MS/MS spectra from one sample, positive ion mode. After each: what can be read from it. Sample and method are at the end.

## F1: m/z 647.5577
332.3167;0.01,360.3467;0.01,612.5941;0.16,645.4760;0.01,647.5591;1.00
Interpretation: The ion is C39H76NaO5+. This ion alone may not settle the call. tR 8.9 min.

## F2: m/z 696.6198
311.2563;0.02 "C19H35O3+",312.2552;0.03 "C18H34NO3+",339.2889;0.03 "C21H39O3+",341.2984;0.01,381.2959;0.04,395.3482;0.02,396.3549;0.02,397.3389;0.06,397.3727;0.02,409.3268;0.03,423.3373;0.06 "C25H45NO4+•",424.3828;0.03,425.3606;0.13 "C26H49O4+",425.3867;0.02,437.3604;0.03 "C27H49O4+",453.3907;0.21 "C28H53O4+",465.3947;0.11 "C29H53O4+",467.4091;0.02 "C29H55O4+",479.4099;0.13 "C30H55O4+",481.4252;0.06 "C30H57O4+",493.4215;0.07 "C31H57O4+",507.4378;0.03 "C32H59O4+",521.4603;0.03,535.4551;0.02,535.4769;0.02,549.4869;0.04 "C35H65O4+",563.5119;0.03,581.5403;0.11,619.5596;0.02,661.6054;0.16,679.4680;0.02,679.5412;0.02,679.5629;0.03,679.6083;0.03,679.6593;0.06,696.6098;1.00 "precursor"
Interpretation: Ion formula probably C42H82NO6+. This scan alone may not settle the call. tR 9.0 min.

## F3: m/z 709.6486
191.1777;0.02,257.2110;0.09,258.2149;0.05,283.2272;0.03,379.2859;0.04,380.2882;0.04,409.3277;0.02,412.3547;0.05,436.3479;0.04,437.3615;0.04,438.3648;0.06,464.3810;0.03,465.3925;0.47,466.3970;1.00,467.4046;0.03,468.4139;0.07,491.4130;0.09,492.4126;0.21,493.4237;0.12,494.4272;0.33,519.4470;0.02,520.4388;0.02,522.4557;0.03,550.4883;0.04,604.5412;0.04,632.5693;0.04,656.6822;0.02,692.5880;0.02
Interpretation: Ion formula probably C43H85N2O5+. This ion alone may not settle the call. tR 9.0 min.

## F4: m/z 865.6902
547.4769;0.03,548.4757;0.06,549.4883;0.02,550.4910;0.03,551.4926;0.01,573.4901;0.03 "C37H65O4+",574.4914;0.05,575.5024;0.06,576.5089;0.13,577.5222;0.01 "C37H69O4+",578.5237;0.01,591.4898;0.01,592.5013;0.01,593.5075;0.01 "C35H70NaO5+",594.5162;0.01,611.4700;0.01 "C39H63O5+",793.6243;0.01,812.7153;0.01,830.7297;0.12,848.7461;0.06,865.6920;1.00 "precursor"
Interpretation: Ion formula probably C53H94NaO7+. tR 9.1 min.

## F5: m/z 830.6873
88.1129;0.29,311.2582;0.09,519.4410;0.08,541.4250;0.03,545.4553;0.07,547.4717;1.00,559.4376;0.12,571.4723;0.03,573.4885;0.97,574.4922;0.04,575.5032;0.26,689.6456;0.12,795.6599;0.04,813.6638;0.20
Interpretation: Mass differences fit NH3 to 813.6638. By mass alone: 88.1129 C5H14N+. tR 9.1 min.

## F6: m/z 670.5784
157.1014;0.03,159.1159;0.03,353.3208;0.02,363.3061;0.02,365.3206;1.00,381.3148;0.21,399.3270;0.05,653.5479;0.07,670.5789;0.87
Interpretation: Ranked ion formulas (unconfirmed): C43H76NO4+ (score 0.81, explains 97%). Under C43H76NO4+: assigned ions: 653.5479 C43H73O4+, 399.3270 C27H43O2+, 381.3148 C27H41O+, 365.3206 C27H41+. tR 9.1 min.

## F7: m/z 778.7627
59.0628;0.20,221.0464;0.05,473.3289;0.09,489.3273;0.03,491.3414;0.03,521.4566;0.10,551.4898;0.03,578.5167;0.03,579.5274;0.08,642.6425;0.04,696.6052;0.03,707.7068;0.13 "C50H91O+ (H9NO3 lost)",725.7153;1.00 "C50H93O2+ (2 H2O + NH3 lost)",743.6237;0.30,743.7292;0.22 "C50H95O3+ (H2O + NH3 lost)",761.6275;0.08,761.7369;0.49 "C50H97O4+ (NH3 lost)"
Interpretation: Ion C50H100NO4+, likely [M+NH4]+ of C50H96O4; structure open. Class: Fatty Acyls. tR 9.2 min.

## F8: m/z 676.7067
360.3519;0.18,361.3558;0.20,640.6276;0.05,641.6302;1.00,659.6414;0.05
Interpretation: Likely inorganic or metal-containing ion. tR 9.2 min.

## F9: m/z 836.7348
235.2076;0.01,311.2567;0.02 "C19H35O3+",313.2718;0.01,449.3636;0.02,451.3739;0.01,465.3590;0.02 "C28H49O5+",467.3724;0.02,491.4070;0.02,517.4261;0.03,519.4435;0.01,521.4545;0.02 "C33H61O4+",537.4496;0.03 "C33H61O5+",545.4553;0.09,547.4720;0.09 "C35H63O4+",549.4884;0.35 "C35H65O4+",551.5034;0.06 "C35H67O4+",563.4669;0.49 "C35H63O5+",565.4808;0.18 "C35H65O5+",575.4963;0.01,577.5185;0.07 "C37H69O4+",591.4992;0.03 "C37H67O5+",593.4584;0.02,595.4730;0.04,597.4949;0.01,765.7859;0.03,783.7804;0.02,801.6991;0.04 "C51H93O6+ (H2O + NH3 lost)",801.7950;0.02,819.7052;0.23 "C51H95O7+ (NH3 lost)",819.7985;0.12,836.7278;1.00 "precursor"
Interpretation: Ion C51H98NO7+, likely [M+NH4]+ of C51H94O7; structure open. Class: Glycerolipids. tR 9.3 min.

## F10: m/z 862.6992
251.2005;0.03,279.2311;0.03,543.4389;0.04,547.4701;0.10 "C35H63O4+",549.4872;0.27 "C35H65O4+",561.4500;0.09 "C35H61O5+",563.4666;0.47 "C35H63O5+",573.4836;0.04 "C37H65O4+",575.5027;0.16 "C37H67O4+",577.5185;0.31 "C37H69O4+",589.4825;1.00 "C37H65O5+",591.4972;0.56 "C37H67O5+",617.5147;0.02,619.5302;0.03,621.4896;0.03,827.7136;0.03,845.7224;0.78
Interpretation: Ion formula probably C55H92NO6+. tR 9.3 min.

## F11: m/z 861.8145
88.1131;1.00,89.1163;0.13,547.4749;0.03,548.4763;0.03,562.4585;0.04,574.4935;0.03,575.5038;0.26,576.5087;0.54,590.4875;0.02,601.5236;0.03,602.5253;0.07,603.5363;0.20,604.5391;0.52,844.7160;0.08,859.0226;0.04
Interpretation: Ion formula probably C55H106NO5+. The selected precursor is its M+1 isotope peak. tR 9.6 min.

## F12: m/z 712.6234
157.1004;0.02,367.3419;0.02,377.3182;0.02,379.3356;0.83 "C28H43+",395.3299;0.15 "C28H43O+",413.3441;0.04 "C28H45O2+",695.6019;0.05 "C46H79O4+ (NH3 lost)",712.6231;1.00 "precursor"
Interpretation: Ion formula probably C46H82NO4+. tR 9.6 min.

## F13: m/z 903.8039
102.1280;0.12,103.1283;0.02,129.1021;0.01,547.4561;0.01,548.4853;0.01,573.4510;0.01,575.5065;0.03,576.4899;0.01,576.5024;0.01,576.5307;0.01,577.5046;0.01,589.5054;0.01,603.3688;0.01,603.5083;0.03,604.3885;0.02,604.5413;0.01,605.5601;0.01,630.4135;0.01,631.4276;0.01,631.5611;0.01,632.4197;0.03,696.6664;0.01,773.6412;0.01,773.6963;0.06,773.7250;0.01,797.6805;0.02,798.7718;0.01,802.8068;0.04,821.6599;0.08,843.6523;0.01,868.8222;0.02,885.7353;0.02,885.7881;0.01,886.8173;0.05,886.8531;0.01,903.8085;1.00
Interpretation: Ion formula probably C57H107O7+. This ion alone may not settle the call. tR 9.8 min.

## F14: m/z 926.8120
60.0815;0.01,100.1131;0.01,102.1273;0.15,184.0742;0.01,577.5021;0.02 "C36H67NO4+•",627.3392;0.01,627.3657;0.01,653.3733;0.03,653.3976;0.01,655.3399;0.01,792.7048;0.01,825.6650;0.01,825.6959;0.01 "C53H93O6+",840.7012;0.01,909.7913;0.07 "C59H105O6+ (NH3 lost)",926.8115;1.00 "precursor"
Interpretation: Ion formula probably C59H108NO6+. This scan alone may not settle the call. tR 9.8 min.

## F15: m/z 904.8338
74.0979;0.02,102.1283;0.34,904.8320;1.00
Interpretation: Ion formula probably C57H110NO6+. tR 10.1 min.

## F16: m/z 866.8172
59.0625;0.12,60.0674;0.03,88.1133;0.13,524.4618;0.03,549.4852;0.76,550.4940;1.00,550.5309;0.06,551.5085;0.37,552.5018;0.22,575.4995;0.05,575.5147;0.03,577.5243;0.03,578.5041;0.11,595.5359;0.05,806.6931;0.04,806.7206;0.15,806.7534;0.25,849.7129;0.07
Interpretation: Ion formula probably C54H108NO6+. This scan alone may not settle the call. tR 10.3 min.

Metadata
Organism: Aedes albopictus
Treatment: long day photoperiod (16h light:8h dark), non-diapause
Material: eggs
Method: QTOF positive mode
Time: 11 days post-oviposition
Data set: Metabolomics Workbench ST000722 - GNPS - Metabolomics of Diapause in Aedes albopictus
